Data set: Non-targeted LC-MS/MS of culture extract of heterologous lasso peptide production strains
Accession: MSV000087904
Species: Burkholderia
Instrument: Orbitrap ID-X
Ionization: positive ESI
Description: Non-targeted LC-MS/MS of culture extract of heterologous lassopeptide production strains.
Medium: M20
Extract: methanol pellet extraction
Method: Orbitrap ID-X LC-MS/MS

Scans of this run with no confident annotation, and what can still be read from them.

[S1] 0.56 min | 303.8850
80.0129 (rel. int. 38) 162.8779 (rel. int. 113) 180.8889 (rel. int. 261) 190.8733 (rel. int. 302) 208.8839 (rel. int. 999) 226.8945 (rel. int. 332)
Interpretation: Reads as inorganic or metal-containing ion.

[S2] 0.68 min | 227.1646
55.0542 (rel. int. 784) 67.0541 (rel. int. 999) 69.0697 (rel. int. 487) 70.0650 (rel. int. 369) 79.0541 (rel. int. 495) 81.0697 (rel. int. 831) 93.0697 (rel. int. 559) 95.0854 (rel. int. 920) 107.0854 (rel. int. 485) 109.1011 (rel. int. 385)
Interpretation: Low-mass fragments fit 109.1011 C8H13+, 107.0854 C8H11+, 95.0854 C7H11+, 93.0697 C7H9+, 81.0697 C6H9+, 79.0541 C6H7+, 69.0697 C5H9+, 67.0541 C5H7+, 55.0542 C4H7+. Formula: undetermined. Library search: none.

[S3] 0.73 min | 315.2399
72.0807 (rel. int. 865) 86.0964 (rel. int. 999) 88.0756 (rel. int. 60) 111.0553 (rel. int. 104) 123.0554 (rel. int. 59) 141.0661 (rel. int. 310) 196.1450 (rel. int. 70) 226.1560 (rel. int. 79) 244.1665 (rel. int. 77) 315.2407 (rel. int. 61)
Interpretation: Candidate ion formulas, none certain: C15H31N4O3+ 0.80. Top candidate: [M+H]+ of C15H30N4O3. If C15H31N4O3+: fragment formulas: 244.1665 C11H22N3O3+, 196.1450 C10H18N3O+, 141.0661 C6H9N2O2+, 123.0554 C6H7N2O+, 111.0553 C5H7N2O+, 88.0756 C4H10NO+, 86.0964 C5H12N+, 72.0807 C4H10N+. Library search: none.

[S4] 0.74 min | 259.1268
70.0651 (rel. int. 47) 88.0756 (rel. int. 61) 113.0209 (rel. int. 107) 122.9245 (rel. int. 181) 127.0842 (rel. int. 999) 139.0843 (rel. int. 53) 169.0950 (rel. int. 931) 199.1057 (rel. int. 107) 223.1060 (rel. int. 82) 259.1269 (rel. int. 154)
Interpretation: Ion C9H20N2NaO5+, likely [M+Na]+ of C9H20N2O5; structure open.
Annotated peaks: 70.0651 C4H8N+ | 88.0756 C4H10NO+ | 113.0209 C3H6NaO3+ | 127.0842 C4H12N2NaO+ | 139.0843 C5H12N2NaO+ | 169.0950 C6H14N2NaO2+ (C3H6O3 lost) | 199.1057 C7H16N2NaO3+ (C2H4O2 lost) | 259.1269 precursor

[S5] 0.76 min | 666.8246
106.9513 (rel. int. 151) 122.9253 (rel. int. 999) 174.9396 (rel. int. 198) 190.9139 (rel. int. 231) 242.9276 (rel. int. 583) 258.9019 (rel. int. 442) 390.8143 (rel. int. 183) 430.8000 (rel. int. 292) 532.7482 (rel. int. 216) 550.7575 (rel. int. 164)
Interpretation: Reads as inorganic or metal-containing ion.

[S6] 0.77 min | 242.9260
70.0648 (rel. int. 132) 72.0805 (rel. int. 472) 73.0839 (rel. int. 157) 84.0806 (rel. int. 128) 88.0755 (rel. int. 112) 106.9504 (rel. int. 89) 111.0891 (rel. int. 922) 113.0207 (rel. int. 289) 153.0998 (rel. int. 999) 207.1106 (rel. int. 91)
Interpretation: Reads as inorganic or metal-containing ion. A better scan would help confirm this.

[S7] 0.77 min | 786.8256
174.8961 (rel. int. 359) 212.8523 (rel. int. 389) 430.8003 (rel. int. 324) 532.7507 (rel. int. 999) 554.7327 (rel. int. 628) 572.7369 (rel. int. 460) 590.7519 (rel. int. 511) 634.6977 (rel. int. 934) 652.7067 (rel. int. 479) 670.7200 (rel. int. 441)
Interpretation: Reads as salt cluster ion (C11H7O18F6Na9K+). A better scan would help confirm this.

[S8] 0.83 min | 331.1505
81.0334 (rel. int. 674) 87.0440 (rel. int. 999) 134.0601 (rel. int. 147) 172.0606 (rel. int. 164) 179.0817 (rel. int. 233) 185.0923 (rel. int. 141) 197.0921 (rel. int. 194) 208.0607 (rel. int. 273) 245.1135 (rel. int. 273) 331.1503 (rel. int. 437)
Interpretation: Best ion formula, uncertain: C14H23N2O7+.
Annotated peaks: 81.0334 C5H5O+ | 87.0440 C4H7O2+ | 134.0601 C8H8NO+ | 172.0606 C7H10NO4+ | 179.0817 C9H11N2O2+ | 185.0923 C8H13N2O3+ | 197.0921 C9H13N2O3+ | 245.1135 C10H17N2O5+ (C4H6O2 lost) | 331.1503 precursor

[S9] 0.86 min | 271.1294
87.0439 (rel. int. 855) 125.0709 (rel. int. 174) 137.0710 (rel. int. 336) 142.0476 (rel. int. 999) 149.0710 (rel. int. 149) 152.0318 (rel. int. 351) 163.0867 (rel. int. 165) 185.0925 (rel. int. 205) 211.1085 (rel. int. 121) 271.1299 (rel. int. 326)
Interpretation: Best ion formula, uncertain: C12H19N2O5+. The call may need more than this one scan.
Annotated peaks: 87.0439 C4H7O2+ | 125.0709 C6H9N2O+ | 137.0710 C7H9N2O+ | 149.0710 C8H9N2O+ | 163.0867 C9H11N2O+ | 185.0925 C8H13N2O3+ (C4H6O2 lost) | 211.1085 C10H15N2O3+ (C2H4O2 lost) | 271.1299 precursor
Candidates for C12H20N2O6 [M+H-H2O]+, with the chance of each: 0.11 CC(=O)NC(CCC(=O)NC(C(=O)O)C(C)C)C(=O)O (in silico) | 0.89 other

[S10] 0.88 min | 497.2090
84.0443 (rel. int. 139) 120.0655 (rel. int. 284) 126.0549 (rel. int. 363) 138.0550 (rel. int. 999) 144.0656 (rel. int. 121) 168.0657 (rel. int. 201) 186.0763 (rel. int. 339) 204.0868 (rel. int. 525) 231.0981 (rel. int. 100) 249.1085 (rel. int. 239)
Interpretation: Low-mass fragments fit 168.0657 C8H10NO3+, 144.0656 C6H10NO3+, 138.0550 C7H8NO2+, 126.0549 C6H8NO2+, 120.0655 C4H10NO3+, 84.0443 C4H6NO+. Formula: undetermined. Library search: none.

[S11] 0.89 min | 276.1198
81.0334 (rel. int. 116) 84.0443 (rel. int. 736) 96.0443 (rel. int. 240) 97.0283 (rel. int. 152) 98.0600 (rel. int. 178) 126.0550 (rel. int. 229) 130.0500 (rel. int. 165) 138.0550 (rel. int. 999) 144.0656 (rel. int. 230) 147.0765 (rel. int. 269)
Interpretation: Best ion formula, uncertain: C10H18N3O6+.
Annotated peaks: 81.0334 C5H5O+ | 84.0443 C4H6NO+ | 96.0443 C5H6NO+ | 97.0283 C5H5O2+ | 98.0600 C5H8NO+ | 126.0550 C6H8NO2+ | 130.0500 C5H8NO3+ | 138.0550 C7H8NO2+ | 144.0656 C6H10NO3+ | 147.0765 C5H11N2O3+

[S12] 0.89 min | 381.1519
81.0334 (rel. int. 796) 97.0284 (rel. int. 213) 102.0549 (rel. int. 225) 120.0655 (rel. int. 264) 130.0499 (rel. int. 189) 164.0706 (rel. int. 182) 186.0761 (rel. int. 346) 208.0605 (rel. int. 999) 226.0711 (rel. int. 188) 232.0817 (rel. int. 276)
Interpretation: Low-mass fragments fit 130.0499 C5H8NO3+, 120.0655 C4H10NO3+, 102.0549 C4H8NO2+, 97.0284 C5H5O2+, 81.0334 C5H5O+. Formula: undetermined. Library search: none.

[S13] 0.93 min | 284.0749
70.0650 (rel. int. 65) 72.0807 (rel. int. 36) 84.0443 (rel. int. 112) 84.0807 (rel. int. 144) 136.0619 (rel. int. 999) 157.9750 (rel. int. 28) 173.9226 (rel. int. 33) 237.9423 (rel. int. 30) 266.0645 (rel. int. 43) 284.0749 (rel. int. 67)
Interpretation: Ion formula C10H15NNaO7+; adduct and structure open. Another ion of the same compound would help confirm this.

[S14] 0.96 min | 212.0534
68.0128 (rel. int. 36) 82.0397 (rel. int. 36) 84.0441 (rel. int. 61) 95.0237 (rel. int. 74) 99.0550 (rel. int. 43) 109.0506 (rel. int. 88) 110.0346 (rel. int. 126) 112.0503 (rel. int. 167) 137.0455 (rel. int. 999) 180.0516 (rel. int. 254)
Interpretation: Low-mass fragments fit 110.0346 C4H4N3O+, 95.0237 C4H3N2O+, 84.0441 C4H6NO+. Formula: undetermined. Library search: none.

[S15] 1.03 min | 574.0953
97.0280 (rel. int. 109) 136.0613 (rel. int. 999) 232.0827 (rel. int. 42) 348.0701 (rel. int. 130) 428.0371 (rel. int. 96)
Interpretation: Ion C16H26N5O14P2+, likely [M+H]+ of C16H25N5O14P2; structure open. Class: Purine nucleotides.
Annotated peaks: 97.0280 C5H5O2+ | 232.0827 C10H10N5O2+ | 428.0371 C10H16N5O10P2+
Candidates for C16H25N5O14P2 [M+H]+, with the chance of each: 0.17 CC1OC(OP(=O)(O)OP(=O)(O)OCC2OC(n3cnc4c(N)ncnc43)C(O)C2O)C(O)C(O)C1O | 0.04 CC(OP(=O)(OCC1OC(n2cnc3c(N)ncnc32)C(O)C1O)OP(=O)(O)O)C(O)C(O)C(O)C=O | 0.79 other

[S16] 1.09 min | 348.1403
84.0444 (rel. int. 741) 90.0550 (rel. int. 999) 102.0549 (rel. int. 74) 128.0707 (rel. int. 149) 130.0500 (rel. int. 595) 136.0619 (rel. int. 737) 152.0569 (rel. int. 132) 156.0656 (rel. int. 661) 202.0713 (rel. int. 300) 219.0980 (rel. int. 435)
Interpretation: Best ion formula, uncertain: C13H22N3O8+.
Annotated peaks: 84.0444 C4H6NO+ | 90.0550 C3H8NO2+ | 102.0549 C4H8NO2+ | 128.0707 C6H10NO2+ | 130.0500 C5H8NO3+ | 156.0656 C7H10NO3+ | 202.0713 C8H12NO5+ | 219.0980 C8H15N2O5+
Candidates for C13H21N3O8 [M+H]+, with the chance of each: 0.14 CC(NC(=O)CCC(NC(=O)CCC(N)C(=O)O)C(=O)O)C(=O)O | 0.06 CC(NC(=O)CCC(N)C(=O)O)C(=O)NC(CCC(=O)O)C(=O)O (in silico) | 0.80 other

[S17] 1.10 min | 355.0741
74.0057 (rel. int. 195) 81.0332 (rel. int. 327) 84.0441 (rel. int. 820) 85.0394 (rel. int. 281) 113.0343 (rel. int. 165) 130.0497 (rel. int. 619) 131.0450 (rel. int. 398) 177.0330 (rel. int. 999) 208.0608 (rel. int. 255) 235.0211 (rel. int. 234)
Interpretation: Likely Cys-Gly disulfide, NC(CSSCC(N)C(=O)NCC(=O)O)C(=O)NCC(=O)O or a close isomer (C10H18N4O6S2, [M+H]+). Class: Carboxylic acids and derivatives.
Annotated peaks: 74.0057 C2H4NS+ | 81.0332 C5H5O+ | 84.0441 C4H6NO+ | 85.0394 C3H5N2O+ | 113.0343 C4H5N2O2+ | 130.0497 C5H8NO3+ | 131.0450 C4H7N2O3+ | 177.0330 C5H9N2O3S+ | 235.0211 C7H11N2O3S2+
Candidates for C10H18N4O6S2 [M+H]+, with the chance of each: 0.70 Cys-Gly disulfide, NC(CSSCC(N)C(=O)NCC(=O)O)C(=O)NCC(=O)O | 0.30 other

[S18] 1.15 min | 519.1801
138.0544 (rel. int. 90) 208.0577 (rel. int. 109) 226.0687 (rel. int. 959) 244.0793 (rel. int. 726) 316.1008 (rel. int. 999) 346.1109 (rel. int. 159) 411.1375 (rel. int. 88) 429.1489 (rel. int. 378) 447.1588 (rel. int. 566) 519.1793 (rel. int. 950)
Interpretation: Likely (NAG)(NAM)-None, CC(=O)NC1C(OC2C(CO)OC(O)C(NC(C)=O)C2OC(C)C(=O)O)OC(CO)C(O)C1O (C19H32N2O13, [M+Na]+).
Annotated peaks: 138.0544 C7H8NO2+ | 208.0577 C8H11NNaO4+ | 226.0687 C8H13NNaO5+ | 244.0793 C8H15NNaO6+ | 316.1008 C11H19NNaO8+ | 346.1109 C12H21NNaO9+ | 411.1375 C16H24N2NaO9+ | 519.1793 precursor
Candidates for C19H32N2O13 [M+Na]+, with the chance of each: 0.74 (NAG)(NAM)-None, CC(=O)NC1C(OC2C(CO)OC(O)C(NC(C)=O)C2OC(C)C(=O)O)OC(CO)C(O)C1O | 0.10 CC(=O)NC(C=O)C(OC(C)C(=O)O)C(OC1OC(CO)C(O)C(O)C1NC(C)=O)C(O)CO | 0.03 beta-MurNAc-(1->4)-GlcpNAc, CC(=O)NC1C(O)OC(CO)C(OC2OC(CO)C(O)C(OC(C)C(=O)O)C2NC(C)=O)C1O | 0.13 other

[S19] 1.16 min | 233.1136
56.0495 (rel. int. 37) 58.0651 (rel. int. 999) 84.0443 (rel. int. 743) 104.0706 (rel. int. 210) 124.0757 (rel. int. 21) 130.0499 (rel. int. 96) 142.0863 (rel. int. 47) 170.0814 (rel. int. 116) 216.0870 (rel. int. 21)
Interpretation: Likely gamma-Glutamyl-2-aminobutyric acid, CCC(NC(=O)CCC(N)C(=O)O)C(=O)O (C9H16N2O5, [M+H]+). Class: Carboxylic acids and derivatives.
Annotated peaks: 58.0651 C3H8N+ | 84.0443 C4H6NO+ | 104.0706 C4H10NO2+ | 130.0499 C5H8NO3+ | 142.0863 C7H12NO2+ (C2H5NO3 lost) | 170.0814 C8H12NO3+ (CH5NO2 lost)
Candidates for C9H16N2O5 [M+H]+, with the chance of each: 0.83 gamma-Glutamyl-2-aminobutyric acid, CCC(NC(=O)CCC(N)C(=O)O)C(=O)O | 0.17 other

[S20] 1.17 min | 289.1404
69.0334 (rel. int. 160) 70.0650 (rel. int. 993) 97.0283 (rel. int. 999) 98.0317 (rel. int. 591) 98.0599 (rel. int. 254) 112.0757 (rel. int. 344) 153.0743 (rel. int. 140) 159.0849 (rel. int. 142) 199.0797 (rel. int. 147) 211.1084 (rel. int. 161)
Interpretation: Best ion formula, uncertain: C12H21N2O6+.
Annotated peaks: 69.0334 C4H5O+ | 70.0650 C4H8N+ | 97.0283 C5H5O2+ | 98.0599 C5H8NO+ | 112.0757 C6H10NO+ | 211.1084 C10H15N2O3+ (C2H6O3 lost)

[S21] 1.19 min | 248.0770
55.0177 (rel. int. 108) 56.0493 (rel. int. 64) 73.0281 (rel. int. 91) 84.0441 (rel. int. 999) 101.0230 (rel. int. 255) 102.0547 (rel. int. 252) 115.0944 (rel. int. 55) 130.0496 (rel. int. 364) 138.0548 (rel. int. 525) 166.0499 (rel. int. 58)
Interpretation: [M+H]+ of C9H13NO7; best candidate, uncertain: N(2)-Succinylglutamate, O=C(O)CCC(=O)NC(CCC(=O)O)C(=O)O. Class: Carboxylic acids and derivatives.
Annotated peaks: 55.0177 C3H3O+ | 56.0493 C3H6N+ | 73.0281 C3H5O2+ | 84.0441 C4H6NO+ | 101.0230 C4H5O3+ | 102.0547 C4H8NO2+ | 130.0496 C5H8NO3+ | 138.0548 C7H8NO2+ | 166.0499 C8H8NO3+ (CH6O4 lost)
Candidates for C9H13NO7 [M+H]+, with the chance of each: 0.64 N(2)-Succinylglutamate, O=C(O)CCC(=O)NC(CCC(=O)O)C(=O)O | 0.36 other

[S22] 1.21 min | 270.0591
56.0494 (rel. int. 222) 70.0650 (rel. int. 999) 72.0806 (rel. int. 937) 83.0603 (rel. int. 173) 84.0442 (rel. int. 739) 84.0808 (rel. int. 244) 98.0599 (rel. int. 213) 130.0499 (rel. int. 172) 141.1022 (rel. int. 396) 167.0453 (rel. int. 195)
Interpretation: Best ion formula, uncertain: C9H13NNaO7+. Another ion of the same compound would help confirm this.
Annotated peaks: 56.0494 C3H6N+ | 70.0650 C4H8N+ | 72.0806 C4H10N+ | 84.0442 C4H6NO+ | 84.0808 C5H10N+ | 98.0599 C5H8NO+ | 130.0499 C5H8NO3+

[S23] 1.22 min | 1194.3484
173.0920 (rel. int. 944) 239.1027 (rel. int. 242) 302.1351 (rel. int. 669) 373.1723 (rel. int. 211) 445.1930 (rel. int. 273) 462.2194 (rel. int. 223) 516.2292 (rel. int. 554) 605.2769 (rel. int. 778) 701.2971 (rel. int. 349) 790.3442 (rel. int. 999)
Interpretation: [M+H]+ of C41H65N9O28P2; a weak lead is CC(=O)NC1C(OP(=O)(O)OP(=O)(O)OCC2OC(n3ccc(=O)[nH]c3=O)C(O)C2O)OC(CO)C(O)C1OC(C)C(=O)NC(C)C(=O)NC(CCC(=O)NC(CCCC(N)C(=O)O)C(=O)NC(C)C(=O)NC(C)C(=O)O)C(=O)O or something close to it.
Annotated peaks: 173.0920 C7H13N2O3+ | 239.1027 C11H15N2O4+
Candidates for C41H65N9O28P2 [M+H]+, with the chance of each: 0.41 CC(=O)NC1C(OP(=O)(O)OP(=O)(O)OCC2OC(n3ccc(=O)[nH]c3=O)C(O)C2O)OC(CO)C(O)C1OC(C)C(=O)NC(C)C(=O)NC(CCC(=O)NC(CCCC(N)C(=O)O)C(=O)NC(C)C(=O)NC(C)C(=O)O)C(=O)O | 0.07 CC(=O)NC1C(OP(=O)(O)OP(=O)(O)OCC2OC(n3ccc(=O)[nH]c3=O)C(O)C2O)OC(CO)C(O)C1OC(C)C(=O)NC(C)C(=O)NC(CCC(=O)O)C(=O)NC(CCCC(N)C(=O)O)C(=O)NC(C)C(=O)NC(C)C(=O)O | 0.03 CC(=O)NC1C(OP(=O)(O)OP(=O)(O)OCC2OC(n3ccc(=O)[nH]c3=O)C(O)C2O)OC(CO)C(O)C1OC(C)C(=O)NC(C)C(=O)NC(CCC(=O)NC(CCCC(N)C(=O)NC(C)C(=O)NC(C)C(=O)O)C(=O)O)C(=O)O | 0.49 other

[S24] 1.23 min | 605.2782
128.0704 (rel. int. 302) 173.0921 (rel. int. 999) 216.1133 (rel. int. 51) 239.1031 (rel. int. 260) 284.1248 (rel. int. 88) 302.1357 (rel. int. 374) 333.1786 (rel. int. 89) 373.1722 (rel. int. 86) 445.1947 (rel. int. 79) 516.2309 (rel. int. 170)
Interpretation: [M+H]+ of C24H40N6O12; a weak lead is CC(O)C(=O)NC(C)C(=O)NC(CCC(=O)NC(CCCC(N)C(=O)O)C(=O)NC(C)C(=O)NC(C)C(=O)O)C(=O)O or something close to it. Class: Carboxylic acids and derivatives.
Annotated peaks: 128.0704 C6H10NO2+ | 173.0921 C7H13N2O3+ | 216.1133 C12H14N3O+ | 284.1248 C12H18N3O5+ | 373.1722 C15H25N4O7+ | 516.2309 C21H34N5O10+ (C3H7NO2 lost)
Candidates for C24H40N6O12 [M+H]+, with the chance of each: 0.39 CC(O)C(=O)NC(C)C(=O)NC(CCC(=O)NC(CCCC(N)C(=O)O)C(=O)NC(C)C(=O)NC(C)C(=O)O)C(=O)O | 0.61 other

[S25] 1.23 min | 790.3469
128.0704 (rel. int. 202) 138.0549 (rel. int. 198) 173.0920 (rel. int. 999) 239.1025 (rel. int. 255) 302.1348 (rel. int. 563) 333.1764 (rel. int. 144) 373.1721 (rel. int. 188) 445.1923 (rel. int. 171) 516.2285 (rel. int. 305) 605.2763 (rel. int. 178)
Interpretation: [M+H]+ of C32H51N7O16; a weak lead is CC(=O)NC1C2OCC(O2)C(O)C1OC(C)C(=O)NC(C)C(=O)NC(CCC(=O)NC(CCCC(N)C(=O)O)C(=O)NC(C)C(=O)NC(C)C(=O)O)C(=O)O or something close to it. Class: Carboxylic acids and derivatives.
Annotated peaks: 128.0704 C6H10NO2+ | 138.0549 C7H8NO2+ | 173.0920 C7H13N2O3+ | 239.1025 C11H15N2O4+ | 333.1764 C13H25N4O6+
Candidates, with the chance of each: 0.06 CC(=O)NC1C2OCC(O2)C(O)C1OC(C)C(=O)NC(C)C(=O)NC(CCC(=O)NC(CCCC(N)C(=O)O)C(=O)NC(C)C(=O)NC(C)C(=O)O)C(=O)O as [M+H]+ | 0.04 CC(=O)NC1C(O)OC(CO)C(O)C1OC(C)C(=O)NC(C)C(=O)NC(CCC(=O)NC(CCCC(N)C(=O)O)C(=O)NC(C)C(=O)NC(C)C(=O)O)C(=O)O as [M+H-H2O]+ | 0.90 other

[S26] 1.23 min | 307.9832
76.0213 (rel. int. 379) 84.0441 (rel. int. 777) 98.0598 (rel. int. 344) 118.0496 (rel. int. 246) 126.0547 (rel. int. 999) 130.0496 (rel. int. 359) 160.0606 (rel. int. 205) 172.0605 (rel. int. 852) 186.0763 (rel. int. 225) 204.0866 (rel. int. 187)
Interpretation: Low-mass fragments fit 84.0441 C4H6NO+. Commonly read as 84.0441 (glutamate or glutamine fragment), though other structures fit. Formula: undetermined. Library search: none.

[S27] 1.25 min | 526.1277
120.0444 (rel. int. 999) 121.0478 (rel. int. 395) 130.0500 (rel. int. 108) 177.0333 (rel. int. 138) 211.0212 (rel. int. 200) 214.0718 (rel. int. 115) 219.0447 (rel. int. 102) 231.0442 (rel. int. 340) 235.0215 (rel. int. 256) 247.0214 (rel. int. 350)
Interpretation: Low-mass fragments fit 130.0500 C5H8NO3+. Formula: undetermined. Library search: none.

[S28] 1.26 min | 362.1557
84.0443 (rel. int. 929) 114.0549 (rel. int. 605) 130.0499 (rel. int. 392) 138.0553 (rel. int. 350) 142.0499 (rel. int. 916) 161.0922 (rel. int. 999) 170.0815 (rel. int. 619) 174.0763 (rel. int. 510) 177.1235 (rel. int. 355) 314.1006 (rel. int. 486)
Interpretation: Best ion formula, uncertain: C14H24N3O8+.
Annotated peaks: 84.0443 C4H6NO+ | 114.0549 C5H8NO2+ | 130.0499 C5H8NO3+ | 138.0553 C7H8NO2+ | 142.0499 C6H8NO3+ | 161.0922 C6H13N2O3+ | 170.0815 C8H12NO3+ | 174.0763 C7H12NO4+ | 177.1235 C7H17N2O3+

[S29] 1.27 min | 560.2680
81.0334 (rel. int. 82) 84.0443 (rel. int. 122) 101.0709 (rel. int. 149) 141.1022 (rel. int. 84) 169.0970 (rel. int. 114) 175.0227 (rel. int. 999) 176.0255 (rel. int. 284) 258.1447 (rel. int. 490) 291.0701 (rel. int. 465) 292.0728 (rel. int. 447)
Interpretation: Best ion formula, uncertain: C22H38N7O10+. A better scan would help confirm this.
Annotated peaks: 81.0334 C5H5O+ | 84.0443 C4H6NO+ | 101.0709 C4H9N2O+ | 141.1022 C7H13N2O+ | 169.0970 C8H13N2O2+ | 258.1447 C11H20N3O4+ | 291.0701 C11H15O9+

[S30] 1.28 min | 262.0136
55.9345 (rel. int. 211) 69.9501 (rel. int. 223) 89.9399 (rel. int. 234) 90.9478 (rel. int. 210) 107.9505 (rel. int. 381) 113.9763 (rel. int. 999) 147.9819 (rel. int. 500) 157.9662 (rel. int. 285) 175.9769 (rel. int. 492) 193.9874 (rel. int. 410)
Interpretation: Reads as inorganic or metal-containing ion.

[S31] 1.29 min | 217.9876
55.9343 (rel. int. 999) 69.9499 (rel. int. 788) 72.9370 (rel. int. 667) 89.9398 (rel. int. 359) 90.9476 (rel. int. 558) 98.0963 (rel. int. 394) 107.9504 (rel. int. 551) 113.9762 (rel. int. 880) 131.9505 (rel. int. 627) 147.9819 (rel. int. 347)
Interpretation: Reads as inorganic or metal-containing ion.

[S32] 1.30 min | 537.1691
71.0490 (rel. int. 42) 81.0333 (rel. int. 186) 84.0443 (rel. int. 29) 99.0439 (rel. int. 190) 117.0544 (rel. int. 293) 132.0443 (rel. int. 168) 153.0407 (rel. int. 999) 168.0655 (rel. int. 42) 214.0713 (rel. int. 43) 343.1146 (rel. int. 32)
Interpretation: Best ion formula, uncertain: C20H25N8O10+. Another ion of the same compound would help confirm this.
Annotated peaks: 71.0490 C4H7O+ | 81.0333 C5H5O+ | 99.0439 C5H7O2+ | 117.0544 C5H9O3+ | 132.0443 C8H6NO+ | 153.0407 C5H5N4O2+ | 168.0655 C8H10NO3+

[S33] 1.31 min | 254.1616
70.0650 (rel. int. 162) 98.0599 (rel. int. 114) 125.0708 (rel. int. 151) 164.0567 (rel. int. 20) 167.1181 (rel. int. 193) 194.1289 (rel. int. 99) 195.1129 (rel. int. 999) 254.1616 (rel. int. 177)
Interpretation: [M+H]+ of C11H19N5O2; a weak lead is Verpacamide A, NC(N)=NCCCC1NC(=O)C2CCCN2C1=O or something close to it. Class: Carboxylic acids and derivatives.
Annotated peaks: 70.0650 C4H8N+ | 98.0599 C5H8NO+ | 125.0708 C6H9N2O+ | 167.1181 C9H15N2O+ (C2H5N3O lost) | 194.1289 C10H16N3O+ (CH4N2O lost) | 195.1129 C10H15N2O2+ (CH5N3 lost) | 254.1616 precursor
Candidates for C11H19N5O2 [M+H]+, with the chance of each: 0.60 Verpacamide A, NC(N)=NCCCC1NC(=O)C2CCCN2C1=O | 0.40 other

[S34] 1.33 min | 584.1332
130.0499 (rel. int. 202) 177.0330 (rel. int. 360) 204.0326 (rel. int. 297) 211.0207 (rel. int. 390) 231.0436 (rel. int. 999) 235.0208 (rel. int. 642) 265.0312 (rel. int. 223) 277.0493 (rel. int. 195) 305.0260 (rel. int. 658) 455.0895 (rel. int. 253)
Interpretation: Losses from the precursor: C5H7NO3 to 455.0895. Low-mass fragments fit 130.0499 C5H8NO3+. Formula: undetermined. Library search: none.
